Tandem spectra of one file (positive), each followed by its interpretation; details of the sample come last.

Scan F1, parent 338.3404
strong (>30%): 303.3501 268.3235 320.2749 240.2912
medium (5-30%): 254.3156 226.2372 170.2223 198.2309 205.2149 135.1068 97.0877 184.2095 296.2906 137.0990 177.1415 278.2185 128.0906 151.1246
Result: Best ion formula, uncertain: C22H44NO+. This scan alone may not settle the call. Some main peaks are unassigned, so the spectrum may be mixed. It comes off at 41.5 min.

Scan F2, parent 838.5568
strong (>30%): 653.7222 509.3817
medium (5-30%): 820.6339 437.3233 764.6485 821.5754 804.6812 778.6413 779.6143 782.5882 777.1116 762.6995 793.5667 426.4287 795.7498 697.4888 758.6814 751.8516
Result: Best ion formula, uncertain: C46H81NO10P+. This scan alone may not settle the call. Some main peaks are unassigned, so the spectrum may be mixed. It comes off at 41.5 min.

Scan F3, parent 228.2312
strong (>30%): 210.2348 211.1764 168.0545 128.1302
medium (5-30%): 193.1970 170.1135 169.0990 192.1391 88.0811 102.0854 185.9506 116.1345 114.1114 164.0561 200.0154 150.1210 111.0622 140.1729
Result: Best ion formula, uncertain: C14H30NO+. Some main peaks are unassigned, so the spectrum may be mixed. It comes off at 41.5 min.

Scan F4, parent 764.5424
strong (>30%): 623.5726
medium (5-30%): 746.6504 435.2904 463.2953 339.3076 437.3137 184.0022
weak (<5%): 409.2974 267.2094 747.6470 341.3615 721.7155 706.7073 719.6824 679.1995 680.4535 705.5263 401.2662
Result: Best ion formula, uncertain: C40H79NO10P+. This scan alone may not settle the call. It comes off at 41.6 min.

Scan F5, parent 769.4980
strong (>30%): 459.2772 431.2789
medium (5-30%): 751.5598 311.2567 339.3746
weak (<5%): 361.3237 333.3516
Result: Best ion formula, uncertain: C40H75NaO10P+. This ion alone may not settle the call. Some main peaks are unassigned, so the spectrum may be mixed. It comes off at 41.6 min.

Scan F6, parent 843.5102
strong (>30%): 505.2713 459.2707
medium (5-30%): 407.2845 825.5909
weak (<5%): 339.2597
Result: Best ion formula, uncertain: C46H77NaO10P+. It comes off at 41.7 min.
Annotated peaks: 505.2713 = C28H42O6P+

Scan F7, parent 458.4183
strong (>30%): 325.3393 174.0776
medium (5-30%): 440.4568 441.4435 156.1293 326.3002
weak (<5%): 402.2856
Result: The ion is C27H56NO4+. This scan alone may not settle the call. Some main peaks are unassigned, so the spectrum may be mixed. It comes off at 41.7 min.

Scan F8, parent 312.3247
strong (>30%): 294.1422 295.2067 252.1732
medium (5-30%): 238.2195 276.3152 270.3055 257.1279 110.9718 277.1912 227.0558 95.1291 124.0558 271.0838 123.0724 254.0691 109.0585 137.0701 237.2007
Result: The ion is C20H42NO+. This scan alone may not settle the call. Some main peaks are unassigned, so the spectrum may be mixed. It comes off at 41.7 min.

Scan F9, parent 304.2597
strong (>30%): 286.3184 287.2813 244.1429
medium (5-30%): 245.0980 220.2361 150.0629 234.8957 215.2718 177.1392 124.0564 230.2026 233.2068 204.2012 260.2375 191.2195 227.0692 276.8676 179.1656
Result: The ion is C18H35NNaO+. This ion alone may not settle the call. Some main peaks are unassigned, so the spectrum may be mixed. It comes off at 41.8 min.

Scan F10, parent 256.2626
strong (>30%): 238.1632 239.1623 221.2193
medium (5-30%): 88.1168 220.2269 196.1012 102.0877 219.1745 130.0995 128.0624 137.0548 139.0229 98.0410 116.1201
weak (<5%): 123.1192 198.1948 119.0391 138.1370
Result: The ion is C16H34NO+. This scan alone may not settle the call. Some main peaks are unassigned, so the spectrum may be mixed. It comes off at 41.8 min.

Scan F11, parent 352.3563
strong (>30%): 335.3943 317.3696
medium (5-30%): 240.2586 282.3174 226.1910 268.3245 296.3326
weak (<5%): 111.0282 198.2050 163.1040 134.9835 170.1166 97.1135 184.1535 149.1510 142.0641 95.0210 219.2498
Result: The ion is C23H46NO+. This scan alone may not settle the call. Some main peaks are unassigned, so the spectrum may be mixed. It comes off at 41.9 min.

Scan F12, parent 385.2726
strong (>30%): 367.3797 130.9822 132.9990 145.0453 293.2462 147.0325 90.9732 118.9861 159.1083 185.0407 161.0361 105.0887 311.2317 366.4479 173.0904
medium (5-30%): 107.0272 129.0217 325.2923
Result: The ion is C25H37O3+. This scan alone may not settle the call. Some main peaks are unassigned, so the spectrum may be mixed. It comes off at 42.0 min.

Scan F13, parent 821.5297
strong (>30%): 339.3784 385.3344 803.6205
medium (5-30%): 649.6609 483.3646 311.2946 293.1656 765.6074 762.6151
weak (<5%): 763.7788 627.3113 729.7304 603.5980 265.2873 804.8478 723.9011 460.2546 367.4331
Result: Best ion formula, uncertain: C46H78O10P+. This scan alone may not settle the call. Some main peaks are unassigned, so the spectrum may be mixed. It comes off at 42.0 min.

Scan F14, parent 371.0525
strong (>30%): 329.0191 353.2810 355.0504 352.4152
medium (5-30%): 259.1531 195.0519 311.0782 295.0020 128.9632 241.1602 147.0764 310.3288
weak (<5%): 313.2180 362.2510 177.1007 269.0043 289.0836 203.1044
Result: Reads as metal adduct ion. This scan alone may not settle the call. (p = 0.76). It comes off at 42.1 min.

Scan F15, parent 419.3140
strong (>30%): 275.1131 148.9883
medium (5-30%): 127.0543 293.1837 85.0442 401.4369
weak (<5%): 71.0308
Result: The ion is C26H43O4+. This scan alone may not settle the call. Some main peaks are unassigned, so the spectrum may be mixed. It comes off at 42.1 min.

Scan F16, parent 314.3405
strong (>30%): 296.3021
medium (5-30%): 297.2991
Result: Best ion formula, uncertain: C20H44NO+. This scan alone may not settle the call. Some main peaks are unassigned, so the spectrum may be mixed. It comes off at 42.2 min.

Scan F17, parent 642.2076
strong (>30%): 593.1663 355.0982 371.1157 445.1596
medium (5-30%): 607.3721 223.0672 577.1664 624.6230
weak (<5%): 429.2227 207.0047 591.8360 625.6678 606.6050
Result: Reads as siloxane background ion. This scan alone may not settle the call. (p = 0.93). It comes off at 42.2 min.

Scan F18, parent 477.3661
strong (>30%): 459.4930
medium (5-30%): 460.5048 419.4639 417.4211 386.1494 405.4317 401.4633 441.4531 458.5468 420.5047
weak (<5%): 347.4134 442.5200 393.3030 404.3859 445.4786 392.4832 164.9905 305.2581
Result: Best ion formula, uncertain: C28H49N2O4+. This scan alone may not settle the call. It comes off at 42.2 min.

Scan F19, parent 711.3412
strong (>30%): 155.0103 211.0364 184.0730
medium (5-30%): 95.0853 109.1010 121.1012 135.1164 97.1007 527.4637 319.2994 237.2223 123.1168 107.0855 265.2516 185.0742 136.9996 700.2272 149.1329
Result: Small ions: 149.1329 C11H17+, 135.1164 C10H15+, 123.1168 C9H15+, 121.1012 C9H13+, 109.1010 C8H13+, 107.0855 C8H11+, 97.1007 C7H13+, 95.0853 C7H11+. It comes off at 42.2 min.

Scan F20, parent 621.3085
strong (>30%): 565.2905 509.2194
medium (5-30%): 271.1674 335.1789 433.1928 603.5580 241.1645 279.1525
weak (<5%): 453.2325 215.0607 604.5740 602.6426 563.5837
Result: The ion is C33H51O7P2+. This scan alone may not settle the call. It comes off at 42.4 min.

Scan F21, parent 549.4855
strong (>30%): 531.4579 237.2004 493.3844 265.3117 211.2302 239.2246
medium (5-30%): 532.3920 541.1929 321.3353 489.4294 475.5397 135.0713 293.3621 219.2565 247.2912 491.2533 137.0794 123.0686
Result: Best ion formula, uncertain: C35H65O4+. This scan alone may not settle the call. Some main peaks are unassigned, so the spectrum may be mixed. It comes off at 42.4 min.

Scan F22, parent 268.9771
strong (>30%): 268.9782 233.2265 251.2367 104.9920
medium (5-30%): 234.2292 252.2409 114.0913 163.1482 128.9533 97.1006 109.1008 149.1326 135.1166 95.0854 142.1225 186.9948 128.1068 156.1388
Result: Unknown. It comes off at 42.4 min.

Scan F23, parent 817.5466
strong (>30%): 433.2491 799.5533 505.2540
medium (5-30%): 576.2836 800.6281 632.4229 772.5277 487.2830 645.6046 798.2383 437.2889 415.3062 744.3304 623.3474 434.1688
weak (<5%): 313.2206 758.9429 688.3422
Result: Best ion formula, uncertain: C48H73N4O7+. This ion alone may not settle the call. (p = 0.73). It comes off at 42.5 min.
Annotated peaks: 433.2491 = C27H33N2O3+; 437.2889 = C25H41O6+; 487.2830 = C32H39O4+; 576.2836 = C33H40N2O7+•; 772.5277 = C47H70N3O6+ (loss of CH3NO)

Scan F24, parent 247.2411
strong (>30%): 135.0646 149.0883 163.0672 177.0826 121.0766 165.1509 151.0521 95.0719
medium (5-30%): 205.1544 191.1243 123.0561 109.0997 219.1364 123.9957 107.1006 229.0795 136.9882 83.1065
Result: The ion is C18H31+. This scan alone may not settle the call. Some main peaks are unassigned, so the spectrum may be mixed. It comes off at 42.5 min.

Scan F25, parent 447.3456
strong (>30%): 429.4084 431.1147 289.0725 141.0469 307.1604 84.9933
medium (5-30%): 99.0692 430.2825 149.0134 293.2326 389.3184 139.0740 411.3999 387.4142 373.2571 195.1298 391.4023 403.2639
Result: Best ion formula, uncertain: C28H47O4+. This scan alone may not settle the call. Some main peaks are unassigned, so the spectrum may be mixed. It comes off at 42.5 min.

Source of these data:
Organism: Homo sapiens
MS platform: LTQ Orbitrap Velos
Preparation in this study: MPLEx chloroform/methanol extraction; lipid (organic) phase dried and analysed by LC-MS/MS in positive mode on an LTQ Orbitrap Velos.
Study design: Human Calu-3 2B4 lung cells were mock-treated or infected with MERS-CoV variants (icMERS, RFP-reporter, and deletion mutants delta16, delta35, delta4b) and sampled over a time course. Lipid extracts were analysed to study the host lipidome response to infection.
Run details: method: lipidomics, positive mode; material: Calu-3 2B4 cells; treatment: MERS-CoV delta35 mutant infection; time: 7 hours
Project: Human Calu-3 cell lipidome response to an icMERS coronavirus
